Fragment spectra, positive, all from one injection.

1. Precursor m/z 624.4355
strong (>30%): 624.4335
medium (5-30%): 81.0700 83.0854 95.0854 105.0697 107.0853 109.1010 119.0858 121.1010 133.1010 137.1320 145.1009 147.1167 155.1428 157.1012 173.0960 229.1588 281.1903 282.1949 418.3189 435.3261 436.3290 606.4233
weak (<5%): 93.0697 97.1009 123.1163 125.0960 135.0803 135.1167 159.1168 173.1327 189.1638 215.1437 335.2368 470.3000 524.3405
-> Ion formula C39H59O6+; adduct and structure open. What was isolated is the M+1 isotope of that ion. Retention 402 s.

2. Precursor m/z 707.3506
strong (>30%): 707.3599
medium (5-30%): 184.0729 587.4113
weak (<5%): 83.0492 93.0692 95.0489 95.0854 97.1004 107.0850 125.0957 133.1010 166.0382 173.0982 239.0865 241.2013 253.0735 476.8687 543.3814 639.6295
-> By mass alone: 133.1010 C10H13+, 107.0850 C8H11+, 95.0854 C7H11+, 95.0489 C6H7O+, 93.0692 C7H9+. Formula: undetermined. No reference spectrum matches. Retention 373 s.

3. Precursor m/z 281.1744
strong (>30%): 99.0439 [C5H7O2+ (loss of C11H18O2)] 135.0803 205.1218 [C13H17O2+ (loss of C3H8O2)] 223.1319 [C13H19O3+ (loss of C3H6O)] 247.1326 [C15H19O3+ (loss of CH6O)] 265.1421
medium (5-30%): 79.0543 [C6H7+] 81.0700 [C6H9+] 93.0698 [C7H9+ (loss of C9H16O4)] 95.0491 [C6H7O+ (loss of C10H18O3)] 95.0853 [C7H11+ (loss of C9H14O4)] 98.9753 101.0596 [C5H9O2+ (loss of C11H16O2)] 107.0855 [C8H11+ (loss of C8H14O4)] 109.0646 [C7H9O+ (loss of C9H16O3)] 111.0805 [C7H11O+ (loss of C9H14O3)] 119.0854 [C9H11+ (loss of C7H14O4)] 121.0281 [C7H5O2+ (loss of C9H20O2)] 121.1009 [C9H13+ (loss of C7H12O4)] 123.0802 [C8H11O+ (loss of C8H14O3)] 125.0596 [C7H9O2+ (loss of C9H16O2)] 125.0957 127.1115 [C8H15O+ (loss of C8H10O3)] 137.0597 [C8H9O2+ (loss of C8H16O2)] 137.0959 [C9H13O+ (loss of C7H12O3)] 139.0755 [C8H11O2+ (loss of C8H14O2)] 145.1009 [C11H13+ (loss of C5H12O4)] 149.0957 [C10H13O+ (loss of C6H12O3)] 155.1068 [C9H15O2+ (loss of C7H10O2)] 161.0957 [C11H13O+ (loss of C5H12O3)] 163.1116 [C11H15O+ (loss of C5H10O3)] 165.0905 [C10H13O2+ (loss of C6H12O2)] 179.1066 [C11H15O2+ (loss of C5H10O2)] 187.1118 [C13H15O+ (loss of C3H10O3)] 197.1170 [C11H17O3+ (loss of C5H8O)] 229.1219 [C15H17O2+ (loss of CH8O2)]
-> C16H25O4+; most likely C16H24O4 as [M+H]+. No structure assigned. Retention 179 s.
Ranked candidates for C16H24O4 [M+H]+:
2,7,13,18-tetraoxatetracyclo[10.8.0.03,8.014,19]icos-9-ene, C1=CC2OCCCC2OC2CC3OCCCC3OC2C1 (0.08)
2,7,12,17-tetraoxatetracyclo[9.9.0.03,8.013,18]icos-4-ene, C1=CC2OC3CCC4OCCCC4OC3CCC2OC1 (0.06)
other (0.86)

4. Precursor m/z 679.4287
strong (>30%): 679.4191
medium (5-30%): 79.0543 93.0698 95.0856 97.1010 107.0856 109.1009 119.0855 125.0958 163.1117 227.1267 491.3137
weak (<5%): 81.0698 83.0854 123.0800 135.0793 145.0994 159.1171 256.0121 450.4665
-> By mass alone: 163.1117 C11H15O+, 159.1171 C12H15+, 123.0800 C8H11O+, 119.0855 C9H11+, 109.1009 C8H13+, 107.0856 C8H11+, 97.1010 C7H13+, 95.0856 C7H11+, 93.0698 C7H9+, 83.0854 C6H11+, 81.0698 C6H9+, 79.0543 C6H7+. Formula: undetermined. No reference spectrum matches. Retention 345 s.

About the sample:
Organism listed for the study: Homo sapiens
MS platform: Q Exactive
Material: surface swab
Setting: house
Extract: ethanol
Dataset: Homechem LCMS data
Accession: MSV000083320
